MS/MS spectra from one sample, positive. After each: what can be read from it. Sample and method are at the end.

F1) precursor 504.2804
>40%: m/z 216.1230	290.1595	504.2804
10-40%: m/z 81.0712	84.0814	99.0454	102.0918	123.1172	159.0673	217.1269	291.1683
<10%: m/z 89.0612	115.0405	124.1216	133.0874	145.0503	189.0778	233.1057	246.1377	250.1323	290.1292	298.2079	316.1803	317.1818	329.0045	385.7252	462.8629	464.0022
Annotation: By mass alone: 102.0918 C5H12NO+, 84.0814 C5H10N+. Often a marker: 84.0814 (lysine or pipecolate immonium); isomers are possible. RT = 2.4 min

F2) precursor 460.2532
>40%: m/z 159.0652 [C7H11O4+]	246.1335 [C11H20NO5+]	360.1650 [C16H26NO8+]	460.2534 [C22H38NO9+ precursor]
10-40%: m/z 99.0456	123.1186	320.1335 [C13H22NO8+]	361.1679
<10%: m/z 81.0705 [C6H9+]	84.0814 [C5H10N+]	85.0660	95.0866	102.0918 [C5H12NO+]	115.0395 [C5H7O3+]	124.1217	126.0559	128.1088	133.0878	144.0665	145.0515	146.1186	158.0824	160.0685	162.0781	184.1707	202.1105	206.1057	216.1258	220.1217	246.1109	247.1411	260.1490 [C12H22NO5+]	261.1546	272.1523	321.1421	362.1737
Annotation: Likely formula C22H37NO9 ([M+H]+, ion C22H38NO9+). A better scan would help confirm this. Estimated probability 0.70. RT = 2.5 min.
Structure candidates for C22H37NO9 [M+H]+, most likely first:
- 0.11 COC(=O)CCC(=O)OCCOC(=O)CCC(=O)OCCN1C(C)(C)CC(O)CC1(C)C (in silico)
- 0.89 none of these

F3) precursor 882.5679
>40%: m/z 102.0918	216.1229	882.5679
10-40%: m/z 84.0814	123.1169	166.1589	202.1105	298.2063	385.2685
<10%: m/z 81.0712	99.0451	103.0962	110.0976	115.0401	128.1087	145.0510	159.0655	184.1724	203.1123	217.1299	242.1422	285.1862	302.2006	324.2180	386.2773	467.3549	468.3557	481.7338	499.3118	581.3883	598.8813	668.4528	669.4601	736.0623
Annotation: By mass alone: 166.1589 C11H20N+, 102.0918 C5H12NO+, 84.0814 C5H10N+. Often a marker: 84.0814 (lysine or pipecolate immonium); isomers are possible. RT = 2.5 min

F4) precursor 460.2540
>40%: m/z 102.0917 [C5H12NO+]
10-40%: m/z 123.1170	460.2539 [C22H38NO9+ precursor]
<10%: m/z 81.0705 [C6H9+]	84.0814 [C5H10N+]	95.0860	103.0949	124.1203	128.1071 [C7H14NO+]	145.0495	159.0652 [C7H11O4+]	184.1696	246.1333	260.1490
Annotation: Ion formula probably C22H38NO9+. A better scan would help confirm this. Estimated probability 0.72. RT = 2.6 min.
Structure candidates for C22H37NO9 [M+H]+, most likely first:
- 0.11 COC(=O)CCC(=O)OCCOC(=O)CCC(=O)OCCN1C(C)(C)CC(O)CC1(C)C (in silico)
- 0.89 none of these

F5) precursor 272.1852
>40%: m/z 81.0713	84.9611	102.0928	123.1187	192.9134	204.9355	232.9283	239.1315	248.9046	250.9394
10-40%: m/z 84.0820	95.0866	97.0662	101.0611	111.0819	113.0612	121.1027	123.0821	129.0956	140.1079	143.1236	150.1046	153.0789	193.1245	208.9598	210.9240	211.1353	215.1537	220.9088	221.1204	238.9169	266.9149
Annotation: By mass alone: 140.1079 C8H14NO+, 95.0866 C7H11+. RT = 2.6 min

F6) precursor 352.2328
>40%: m/z 97.0653 [C6H9O+]	99.0456	101.0602 [C5H9O2+]	123.0822	131.0705 [C6H11O3+]	230.1408	352.2329 [C16H34NO7+ precursor]
10-40%: m/z 95.0871	111.0818 [C7H11O+]	113.0601 [C6H9O2+]
<10%: m/z 79.0554 [C6H7+]	81.0709 [C6H9+]	83.0503 [C5H7O+]	85.0296 [C4H5O2+]	85.0664	87.0708	89.0610	99.0820	102.0927	106.0564	109.1031	113.0973 [C7H13O+]	115.0406	115.0767	121.1024 [C9H13+]	123.1182	125.0611 [C7H9O2+]	137.0980	139.1130 [C9H15O+]	141.0925	202.1104	213.0858	255.1619
Annotation: Ion formula probably C16H34NO7+. This ion alone may not settle the call. Estimated probability 0.65. RT = 2.6 min

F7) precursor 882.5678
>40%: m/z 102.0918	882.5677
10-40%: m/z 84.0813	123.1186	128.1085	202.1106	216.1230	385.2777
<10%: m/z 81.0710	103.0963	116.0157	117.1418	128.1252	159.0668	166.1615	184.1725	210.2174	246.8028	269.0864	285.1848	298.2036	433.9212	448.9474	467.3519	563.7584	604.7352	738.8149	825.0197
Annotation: By mass alone: 102.0918 C5H12NO+, 84.0813 C5H10N+. Often a marker: 84.0813 (lysine or pipecolate immonium); isomers are possible. RT = 2.7 min

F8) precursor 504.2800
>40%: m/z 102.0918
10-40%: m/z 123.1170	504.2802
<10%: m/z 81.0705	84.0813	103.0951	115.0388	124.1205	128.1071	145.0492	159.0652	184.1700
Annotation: Formula candidates: C24H42NO10+ (89% of fragment height). By mass alone: 102.0918 C5H12NO+, 81.0705 C6H9+. RT = 2.7 min

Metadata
Listed for the study as a whole: Homo sapiens, environmental samples
Instrument: Orbitrap (Q-Exactive)
Preparation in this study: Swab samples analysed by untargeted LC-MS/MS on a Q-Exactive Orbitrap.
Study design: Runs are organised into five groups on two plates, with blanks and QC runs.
Material: swab
Accession: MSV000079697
